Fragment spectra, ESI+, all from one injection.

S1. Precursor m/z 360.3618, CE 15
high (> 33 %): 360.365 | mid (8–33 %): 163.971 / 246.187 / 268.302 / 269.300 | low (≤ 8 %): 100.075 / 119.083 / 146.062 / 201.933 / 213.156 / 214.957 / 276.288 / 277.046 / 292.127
[M]+ of C25H46N; a weak lead is Cetalkonium, CCCCCCCCCCCCCCCC[N+](C)(C)Cc1ccccc1 or something close to it. It comes off at 482 s.

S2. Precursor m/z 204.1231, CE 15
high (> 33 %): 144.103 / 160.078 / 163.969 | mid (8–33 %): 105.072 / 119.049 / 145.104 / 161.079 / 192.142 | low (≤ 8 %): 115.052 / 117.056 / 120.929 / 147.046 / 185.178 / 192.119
Best ion formula, uncertain: C9H18NO4+. A better scan would help confirm this. Much of the strong signal is not assigned to this ion. It comes off at 497 s.

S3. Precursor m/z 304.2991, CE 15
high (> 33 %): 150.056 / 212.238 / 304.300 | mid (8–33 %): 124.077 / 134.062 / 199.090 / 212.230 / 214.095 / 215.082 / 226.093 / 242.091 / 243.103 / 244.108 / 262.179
[M]+ of C21H38N; a weak lead is Benzododecinium, CCCCCCCCCCCC[N+](C)(C)Cc1ccccc1 or something close to it. Much of the strong signal is not assigned to this ion. It comes off at 486 s.

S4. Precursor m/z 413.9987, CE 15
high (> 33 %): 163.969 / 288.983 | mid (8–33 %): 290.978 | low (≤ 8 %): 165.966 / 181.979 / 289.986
Reads as inorganic or metal-containing ion. (p = 0.80). It comes off at 506 s.

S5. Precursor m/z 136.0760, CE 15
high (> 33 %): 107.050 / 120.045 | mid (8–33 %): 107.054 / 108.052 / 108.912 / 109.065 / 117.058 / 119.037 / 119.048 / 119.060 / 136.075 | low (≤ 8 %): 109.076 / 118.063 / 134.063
Best ion formula, uncertain: C8H10NO+. A better scan would help confirm this. (p = 0.88). It comes off at 501 s.
Annotated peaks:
- 107.050 = C7H7O+ (loss of CH3N)
- 109.065 = C7H9O+ (loss of HCN)
- 117.058 = C8H7N+•
- 120.045 = C7H6NO+ (loss of CH4)
- 136.075 = C8H10NO+ (precursor)

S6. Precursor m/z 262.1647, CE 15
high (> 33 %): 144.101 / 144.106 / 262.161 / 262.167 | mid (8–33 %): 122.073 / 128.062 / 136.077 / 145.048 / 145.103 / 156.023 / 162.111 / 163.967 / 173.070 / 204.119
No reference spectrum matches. No confident formula. It comes off at 490 s.

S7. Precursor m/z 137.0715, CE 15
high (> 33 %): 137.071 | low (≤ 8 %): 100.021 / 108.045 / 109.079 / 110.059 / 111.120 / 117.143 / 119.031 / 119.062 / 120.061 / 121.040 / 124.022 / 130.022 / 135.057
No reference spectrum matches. No confident formula. Precursor loses H2O to 119.062. Small ions: 108.045 C6H6NO+. It comes off at 483 s.

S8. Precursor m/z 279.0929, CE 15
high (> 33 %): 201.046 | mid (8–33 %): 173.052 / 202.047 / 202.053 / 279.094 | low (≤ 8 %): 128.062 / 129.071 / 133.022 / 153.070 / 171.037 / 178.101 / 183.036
Tentatively Triphenylphosphine oxide, O=P(c1ccccc1)(c1ccccc1)c1ccccc1 (C18H15OP, [M+H]+). Class: Benzene and substituted derivatives. A better scan would help confirm this. (p = 0.70). It comes off at 482 s.
Structure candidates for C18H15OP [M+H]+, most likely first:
- Triphenylphosphine oxide, O=P(c1ccccc1)(c1ccccc1)c1ccccc1: 70%
- other: 30%
Annotated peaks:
- 201.046 = C12H10OP+ (loss of C6H6)
- 279.094 = C18H16OP+ (precursor)

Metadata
Instrument: Waters SYNAPT G2-S
